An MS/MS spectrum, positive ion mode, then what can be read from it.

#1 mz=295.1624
HIGH (above 50% of base peak): [136.0727 [C6H11NNaO+]]
MID (10-50%): [119.0464 [C6H8NaO+]]
LOW (below 10%): [120.0418 [C5H7NNaO+] 121.0587 132.0844 147.0783 [C8H12NaO+] 164.1071 [C10H14NO+] 165.0867 [C5H13N2O4+] 177.0952 179.1033 181.0635 187.1478 221.0295 233.0581 236.9830 249.1584 [C12H22N2NaO2+ loss of CH2O2] 257.2624 278.1378]
Interpretation: Tentative composition C13H24N2NaO4+. Estimated probability 0.59. RT = 89 s

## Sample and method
Species: Atta texana
MS platform: maXis
Study design: A laboratory Atta texana fungus garden fed maple leaves was deconstructed into maple leaves, four fungus garden layers (A to D, top to bottom) and three trash locations (top, middle, bottom). Extracts were profiled by LC-MS/MS to map how molecules change as plant material passes through the garden.
Setting: fungus garden layer A
Extract: dichloromethane-methanol (2:1)
Method: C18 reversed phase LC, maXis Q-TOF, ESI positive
Material: fungus garden
Title: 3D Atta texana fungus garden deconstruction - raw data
Keywords: Atta texana, Fungus-growing Atta texana
MassIVE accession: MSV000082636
